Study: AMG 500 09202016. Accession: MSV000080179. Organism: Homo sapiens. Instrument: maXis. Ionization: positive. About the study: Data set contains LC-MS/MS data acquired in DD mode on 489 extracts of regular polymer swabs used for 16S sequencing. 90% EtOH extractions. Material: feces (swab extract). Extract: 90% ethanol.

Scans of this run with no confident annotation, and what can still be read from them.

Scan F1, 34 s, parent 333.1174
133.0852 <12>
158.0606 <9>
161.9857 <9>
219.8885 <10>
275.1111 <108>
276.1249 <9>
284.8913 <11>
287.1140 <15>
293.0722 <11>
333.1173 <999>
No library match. No confident formula. Losses from the precursor: CH2O2 to 287.1140.

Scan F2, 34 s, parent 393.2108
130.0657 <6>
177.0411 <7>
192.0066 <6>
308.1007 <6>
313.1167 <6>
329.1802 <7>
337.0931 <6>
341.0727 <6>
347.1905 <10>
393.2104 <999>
Tentative composition C16H34NaO9+. Another ion of the same compound would help confirm this.

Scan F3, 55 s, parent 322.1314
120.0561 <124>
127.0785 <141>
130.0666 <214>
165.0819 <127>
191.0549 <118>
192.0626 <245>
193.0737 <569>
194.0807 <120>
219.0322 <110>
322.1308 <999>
Fragments: 193.0737 C8H9N4O2+, 130.0666 C9H8N+, 120.0561 C6H6N3+. Likely 11S-(-)-penilloid A, O=C1NC(Cc2c[nH]c3ccccc23)C(=O)NC1=Cc1cnc[nH]1 (C17H15N5O2, [M+H]+).

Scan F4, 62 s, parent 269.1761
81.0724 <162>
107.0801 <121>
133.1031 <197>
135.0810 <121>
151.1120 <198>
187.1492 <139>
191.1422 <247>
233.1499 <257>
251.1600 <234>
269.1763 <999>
Fragments: 187.1492 C14H19+, 151.1120 C10H15O+, 133.1031 C10H13+. Tentative composition C15H25O4+.

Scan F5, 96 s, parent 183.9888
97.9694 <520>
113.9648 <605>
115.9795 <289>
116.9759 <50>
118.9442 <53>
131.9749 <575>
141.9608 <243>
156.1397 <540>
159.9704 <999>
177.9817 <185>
Reads as inorganic or metal-containing ion. Confidence 0.80.

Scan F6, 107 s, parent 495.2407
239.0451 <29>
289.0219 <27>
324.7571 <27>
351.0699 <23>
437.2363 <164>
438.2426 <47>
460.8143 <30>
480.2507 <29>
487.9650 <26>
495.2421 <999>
Tentative composition C20H40NaO12+. A better scan would help confirm this.

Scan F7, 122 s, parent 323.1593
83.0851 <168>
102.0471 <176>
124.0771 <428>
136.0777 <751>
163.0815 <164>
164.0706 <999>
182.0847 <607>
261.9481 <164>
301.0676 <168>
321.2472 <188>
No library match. No confident formula. By mass alone: 83.0851 C6H11+.

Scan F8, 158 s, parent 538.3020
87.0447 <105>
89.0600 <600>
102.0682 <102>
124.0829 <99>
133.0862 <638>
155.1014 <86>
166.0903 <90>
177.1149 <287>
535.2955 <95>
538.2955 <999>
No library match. No confident formula. By mass alone: 89.0600 C4H9O2+, 87.0447 C4H7O2+.

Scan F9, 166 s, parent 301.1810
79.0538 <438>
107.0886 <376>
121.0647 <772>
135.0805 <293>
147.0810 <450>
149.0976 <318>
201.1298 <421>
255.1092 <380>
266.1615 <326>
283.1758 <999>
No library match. No confident formula.

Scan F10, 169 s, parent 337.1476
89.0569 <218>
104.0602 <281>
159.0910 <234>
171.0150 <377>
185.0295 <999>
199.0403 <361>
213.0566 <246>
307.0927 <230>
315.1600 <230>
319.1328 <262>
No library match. No confident formula.

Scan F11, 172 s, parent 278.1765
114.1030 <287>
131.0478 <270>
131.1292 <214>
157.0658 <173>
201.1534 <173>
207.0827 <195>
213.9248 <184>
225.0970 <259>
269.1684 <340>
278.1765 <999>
Composition C16H24NO3+; not identified further. A better scan would help confirm this.

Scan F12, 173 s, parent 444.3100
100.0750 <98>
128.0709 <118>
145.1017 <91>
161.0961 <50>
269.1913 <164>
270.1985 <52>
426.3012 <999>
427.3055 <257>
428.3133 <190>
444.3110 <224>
Peaks explained: 426.3012 C27H40NO3+, 269.1913 C19H25O+, 128.0709 C6H10NO2+. C27H42NO4+; most likely C27H41NO4 as [M+H]+. No structure assigned. Confidence 0.79.

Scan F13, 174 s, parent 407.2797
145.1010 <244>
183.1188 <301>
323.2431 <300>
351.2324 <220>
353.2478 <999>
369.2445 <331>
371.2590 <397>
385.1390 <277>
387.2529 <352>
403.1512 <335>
Assigned ions: 371.2590 C24H35O3+, 353.2478 C24H33O2+, 183.1188 C14H15+, 145.1010 C11H13+. Composition C24H39O5+; not identified further.

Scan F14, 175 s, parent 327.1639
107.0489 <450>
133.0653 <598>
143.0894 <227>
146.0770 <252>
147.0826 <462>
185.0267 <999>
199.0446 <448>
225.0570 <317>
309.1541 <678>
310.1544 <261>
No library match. Tentative formulas, best first: C17H27O4S+ (score 0.48, explains 82%). Losses from the precursor: H2O to 309.1541.

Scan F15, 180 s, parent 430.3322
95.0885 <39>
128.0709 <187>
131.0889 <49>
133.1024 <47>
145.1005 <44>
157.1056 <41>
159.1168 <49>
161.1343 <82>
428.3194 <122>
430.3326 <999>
Assigned ions: 161.1343 C12H17+, 159.1168 C12H15+, 128.0709 C6H10NO2+. Composition C27H44NO3+; not identified further.

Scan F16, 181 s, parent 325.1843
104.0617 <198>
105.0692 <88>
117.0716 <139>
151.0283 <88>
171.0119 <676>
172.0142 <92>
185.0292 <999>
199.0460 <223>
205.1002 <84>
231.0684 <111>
Fragments: 185.0292 C8H9O3S+, 171.0119 C7H7O3S+, 117.0716 C9H9+, 105.0692 C8H9+. C18H29O3S+; most likely C18H28O3S as [M+H]+. No structure assigned. Class: Benzene and substituted derivatives. Confidence 0.74.

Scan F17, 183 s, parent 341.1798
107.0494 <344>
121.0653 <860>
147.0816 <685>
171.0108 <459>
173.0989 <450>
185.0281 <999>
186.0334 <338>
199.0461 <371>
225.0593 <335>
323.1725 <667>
Fragments: 185.0281 C8H9O3S+, 121.0653 C8H9O+. Tentative composition C18H29O4S+. Confidence 0.55.
Chance of each structure for C18H28O4S [M+H]+: 5-(4-methoxyphenyl)-8,8-dimethylnon-6-ene-1-sulfonic acid, COc1ccc(C(C=CC(C)(C)C)CCCCS(=O)(=O)O)cc1, p=0.22 | something else, p=0.78

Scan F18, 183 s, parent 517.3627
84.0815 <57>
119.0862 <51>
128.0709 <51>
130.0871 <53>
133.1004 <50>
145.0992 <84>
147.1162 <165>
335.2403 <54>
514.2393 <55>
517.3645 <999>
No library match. No confident formula. By mass alone: 119.0862 C9H11+, 84.0815 C5H10N+.

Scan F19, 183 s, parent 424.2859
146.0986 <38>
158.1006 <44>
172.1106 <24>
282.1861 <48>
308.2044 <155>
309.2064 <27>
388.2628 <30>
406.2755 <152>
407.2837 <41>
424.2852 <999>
Fragments: 406.2755 C27H36NO2+, 308.2044 C21H26NO+, 282.1861 C19H24NO+, 146.0986 C10H12N+. Tentative composition C27H38NO3+. Confidence 0.73.

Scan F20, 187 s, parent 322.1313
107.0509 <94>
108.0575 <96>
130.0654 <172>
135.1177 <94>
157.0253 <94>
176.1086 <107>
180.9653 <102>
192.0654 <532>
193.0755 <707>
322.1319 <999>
Fragments: 193.0755 C13H9N2+, 130.0654 C9H8N+, 107.0509 C7H7O+. [M+H]+ of C17H15N5O2; best candidate, uncertain: 11S-(-)-penilloid A, O=C1NC(Cc2c[nH]c3ccccc23)C(=O)NC1=Cc1cnc[nH]1. Confidence 0.62.
Chance of each structure for C17H15N5O2 [M+H]+: 11S-(-)-penilloid A, O=C1NC(Cc2c[nH]c3ccccc23)C(=O)NC1=Cc1cnc[nH]1, p=0.62 | something else, p=0.38

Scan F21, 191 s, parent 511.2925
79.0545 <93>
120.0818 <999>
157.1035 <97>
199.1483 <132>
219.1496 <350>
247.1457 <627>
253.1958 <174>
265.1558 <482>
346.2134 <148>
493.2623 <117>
Tentative composition C28H39N4O5+. Confidence 0.56.
Chance of each structure for C28H38N4O5 [M+H]+: Bilaid A, CC(C)C(NC(=O)C(N)Cc1ccccc1)C(=O)NC(C(=O)NC(Cc1ccccc1)C(=O)O)C(C)C, p=0.22 | CCCC(NC(=O)C(Cc1ccccc1)NC(=O)C(NC(=O)C(N)Cc1ccccc1)C(C)C)C(=O)O (in silico), p=0.03 | CC(C)C(NC(=O)C(Cc1ccccc1)NC(=O)C(NC(=O)C(N)Cc1ccccc1)C(C)C)C(=O)O (in silico), p=0.03 | something else, p=0.72

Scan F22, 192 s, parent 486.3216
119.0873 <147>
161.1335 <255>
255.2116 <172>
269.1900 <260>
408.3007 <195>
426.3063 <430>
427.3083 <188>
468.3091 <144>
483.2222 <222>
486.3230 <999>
Fragment formulas: 426.3063 C27H40NO3+, 269.1900 C19H25O+. Tentative composition C29H44NO5+. Confidence 0.63.

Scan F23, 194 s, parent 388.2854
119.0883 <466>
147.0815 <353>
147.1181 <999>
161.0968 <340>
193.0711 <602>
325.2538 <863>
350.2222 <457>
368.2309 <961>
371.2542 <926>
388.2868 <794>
Fragment formulas: 325.2538 C23H33O+, 147.1181 C11H15+, 147.0815 C10H11O+. Tentative composition C24H38NO3+.

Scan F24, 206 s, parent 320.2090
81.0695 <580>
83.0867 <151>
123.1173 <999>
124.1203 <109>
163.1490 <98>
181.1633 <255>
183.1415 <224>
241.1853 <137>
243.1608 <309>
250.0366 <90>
Tentative composition C15H30NO6+. A better scan would help confirm this. Confidence 0.84.

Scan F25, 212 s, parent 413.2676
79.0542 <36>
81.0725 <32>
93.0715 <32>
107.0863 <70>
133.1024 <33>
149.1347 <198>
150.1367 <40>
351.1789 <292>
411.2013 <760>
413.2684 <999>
Composition C24H38NaO4+; not identified further. Another ion of the same compound would help confirm this.

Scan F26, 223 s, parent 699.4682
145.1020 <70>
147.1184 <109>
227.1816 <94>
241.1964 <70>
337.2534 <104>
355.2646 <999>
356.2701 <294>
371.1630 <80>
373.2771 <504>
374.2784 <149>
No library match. No confident formula. By mass alone: 147.1184 C11H15+, 145.1020 C11H13+.

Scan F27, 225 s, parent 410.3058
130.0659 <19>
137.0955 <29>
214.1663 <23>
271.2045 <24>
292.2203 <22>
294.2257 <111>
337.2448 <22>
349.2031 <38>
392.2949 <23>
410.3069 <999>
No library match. No confident formula. Losses from the precursor: H2O to 392.2949. By mass alone: 130.0659 C9H8N+.

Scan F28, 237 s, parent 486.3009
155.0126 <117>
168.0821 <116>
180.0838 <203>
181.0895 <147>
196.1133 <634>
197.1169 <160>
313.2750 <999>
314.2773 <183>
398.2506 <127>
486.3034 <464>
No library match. Tentative formulas, best first: C24H44N3O5S+ (score 0.31, explains 94%).

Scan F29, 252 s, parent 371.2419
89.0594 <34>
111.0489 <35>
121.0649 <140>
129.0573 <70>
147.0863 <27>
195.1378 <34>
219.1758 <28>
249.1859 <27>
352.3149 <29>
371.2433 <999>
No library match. No confident formula. By mass alone: 89.0594 C4H9O2+.

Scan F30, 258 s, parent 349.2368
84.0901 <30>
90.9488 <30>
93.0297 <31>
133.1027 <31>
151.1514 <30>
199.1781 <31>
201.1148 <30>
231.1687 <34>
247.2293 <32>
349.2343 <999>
Composition C19H34NaO4+; not identified further. Another ion of the same compound would help confirm this.

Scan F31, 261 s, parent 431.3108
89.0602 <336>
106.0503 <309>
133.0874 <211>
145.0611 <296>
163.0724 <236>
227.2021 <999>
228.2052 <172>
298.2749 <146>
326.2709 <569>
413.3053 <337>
C22H43N2O6+; most likely C22H42N2O6 as [M+H]+. No structure assigned. Class: Carboxylic acids and derivatives. A better scan would help confirm this. Confidence 0.93.
Chance of each structure for C22H42N2O6 [M+H]+: N-3-hydroxy-13-methyl-hexadecanoyl glycyl-serine, CC(C)CCCCCCCCCCCC(O)CC(=O)NCC(=O)NC(CO)C(=O)O, p=0.17 | CCCCCCCCCCCCCCC(O)CC(=O)NCC(=O)NC(CO)C(=O)O (in silico), p=0.04 | something else, p=0.79

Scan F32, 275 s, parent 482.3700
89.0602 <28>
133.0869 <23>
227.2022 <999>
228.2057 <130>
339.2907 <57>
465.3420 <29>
Main product ions: 339.2907 C21H39O3+, 227.2022 C14H27O2+. Likely CCCCCCCCCCCC(=O)OCCOCCOCCOCCOCCOCCO or a close isomer (C24H48O8, [M+NH4]+). Confidence 0.77.
Chance of each structure for C24H48O8 [M+NH4]+: CCCCCCCCCCCC(=O)OCCOCCOCCOCCOCCOCCO, p=0.77 | something else, p=0.23

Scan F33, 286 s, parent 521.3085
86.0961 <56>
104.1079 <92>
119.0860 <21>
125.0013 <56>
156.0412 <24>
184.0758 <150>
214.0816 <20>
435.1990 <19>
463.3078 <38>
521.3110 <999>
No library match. No confident formula. By mass alone: 104.1079 C5H14NO+, 86.0961 C5H12N+.

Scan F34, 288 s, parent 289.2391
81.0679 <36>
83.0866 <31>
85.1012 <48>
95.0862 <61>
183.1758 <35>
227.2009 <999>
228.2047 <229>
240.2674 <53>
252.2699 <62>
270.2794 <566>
Tentative composition C16H33O4+. A better scan would help confirm this. Confidence 0.73.
Chance of each structure for C16H32O4 [M+H]+: Diethylene glycol monolaurate, CCCCCCCCCCCC(=O)OCCOCCO, p=0.24 | 2-(1-hydroxyethoxy)ethyl 2-ethyl-5,6,6-trimethylheptanoate, CCC(CCC(C)C(C)(C)C)C(=O)OCCOC(C)O, p=0.03 | something else, p=0.73
